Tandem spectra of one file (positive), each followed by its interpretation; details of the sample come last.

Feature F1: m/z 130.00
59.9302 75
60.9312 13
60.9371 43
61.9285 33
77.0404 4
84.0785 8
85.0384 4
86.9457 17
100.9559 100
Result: Likely inorganic or metal-containing ion. Confidence 0.80. Observed at 18.6 min.

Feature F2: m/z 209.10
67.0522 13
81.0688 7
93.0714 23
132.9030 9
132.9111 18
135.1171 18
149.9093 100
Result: Likely inorganic or metal-containing ion. This scan alone may not settle the call. Confidence 0.78. Observed at 18.6 min.

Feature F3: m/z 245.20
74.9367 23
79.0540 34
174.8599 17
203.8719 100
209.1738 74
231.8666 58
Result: Likely inorganic or metal-containing ion. This scan alone may not settle the call. Confidence 0.78. Observed at 18.6 min.

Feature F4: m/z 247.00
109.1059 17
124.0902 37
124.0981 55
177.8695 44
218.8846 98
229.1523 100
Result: Likely inorganic or metal-containing ion. This scan alone may not settle the call. Confidence 0.78. Observed at 18.6 min.

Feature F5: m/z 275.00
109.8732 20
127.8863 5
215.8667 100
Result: Likely inorganic or metal-containing ion. This scan alone may not settle the call. Confidence 0.78. Observed at 18.6 min.

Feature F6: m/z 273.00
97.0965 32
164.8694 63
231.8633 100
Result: Likely inorganic or metal-containing ion. This scan alone may not settle the call. Confidence 0.78. Observed at 18.6 min.

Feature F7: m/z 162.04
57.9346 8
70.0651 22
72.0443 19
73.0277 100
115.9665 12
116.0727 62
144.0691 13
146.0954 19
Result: Low-mass fragments fit 72.0443 C3H6NO+. Observed at 18.6 min.

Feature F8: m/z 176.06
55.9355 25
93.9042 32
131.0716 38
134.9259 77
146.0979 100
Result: Likely inorganic or metal-containing ion. This scan alone may not settle the call. Confidence 0.78. Observed at 18.6 min.

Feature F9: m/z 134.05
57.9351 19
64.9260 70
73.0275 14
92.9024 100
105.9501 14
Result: Likely inorganic or metal-containing ion. Confidence 0.80. Observed at 18.6 min.

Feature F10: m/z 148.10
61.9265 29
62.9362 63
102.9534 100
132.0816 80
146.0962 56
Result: Likely inorganic or metal-containing ion. This scan alone may not settle the call. Confidence 0.78. Observed at 18.6 min.

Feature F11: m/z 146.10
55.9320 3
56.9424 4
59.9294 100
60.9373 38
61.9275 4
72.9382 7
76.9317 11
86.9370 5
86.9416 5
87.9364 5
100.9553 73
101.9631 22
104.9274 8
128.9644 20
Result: Likely inorganic or metal-containing ion. Confidence 0.80. Observed at 18.6 min.

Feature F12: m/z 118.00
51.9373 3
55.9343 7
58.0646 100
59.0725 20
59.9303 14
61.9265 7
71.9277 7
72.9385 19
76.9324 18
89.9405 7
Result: Likely inorganic or metal-containing ion. This scan alone may not settle the call. Confidence 0.78. Observed at 18.6 min.

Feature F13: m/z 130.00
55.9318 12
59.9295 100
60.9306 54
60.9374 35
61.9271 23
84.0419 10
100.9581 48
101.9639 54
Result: Likely inorganic or metal-containing ion. Confidence 0.80. Observed at 18.6 min.

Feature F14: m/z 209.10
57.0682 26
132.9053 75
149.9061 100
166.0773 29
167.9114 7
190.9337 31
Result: Likely inorganic or metal-containing ion. This scan alone may not settle the call. Confidence 0.78. Observed at 18.6 min.

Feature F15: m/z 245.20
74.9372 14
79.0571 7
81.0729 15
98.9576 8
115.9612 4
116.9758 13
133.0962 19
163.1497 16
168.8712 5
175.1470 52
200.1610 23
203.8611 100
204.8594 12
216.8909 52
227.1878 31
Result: Likely inorganic or metal-containing ion. This scan alone may not settle the call. Confidence 0.78. Observed at 18.6 min.

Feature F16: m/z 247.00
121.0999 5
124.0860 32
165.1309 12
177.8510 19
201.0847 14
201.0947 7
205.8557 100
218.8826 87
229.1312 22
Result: Likely inorganic or metal-containing ion. Confidence 0.80. Observed at 18.6 min.

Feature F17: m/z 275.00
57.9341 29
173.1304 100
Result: Likely inorganic or metal-containing ion. This scan alone may not settle the call. Confidence 0.78. Observed at 18.6 min.

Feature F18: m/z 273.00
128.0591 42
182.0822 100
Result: Likely inorganic or metal-containing ion. This scan alone may not settle the call. Confidence 0.78. Observed at 18.6 min.

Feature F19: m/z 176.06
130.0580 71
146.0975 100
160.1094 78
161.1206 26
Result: Likely inorganic or metal-containing ion. This scan alone may not settle the call. Confidence 0.78. Observed at 18.7 min.

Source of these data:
Sample origin: Mus musculus
Instrument: ABI Sciex 5600 TripleTOF
Treatment: none (chow diet)
Genotype: Ahr heterozygous (Ahr+/-)
Material: serum
This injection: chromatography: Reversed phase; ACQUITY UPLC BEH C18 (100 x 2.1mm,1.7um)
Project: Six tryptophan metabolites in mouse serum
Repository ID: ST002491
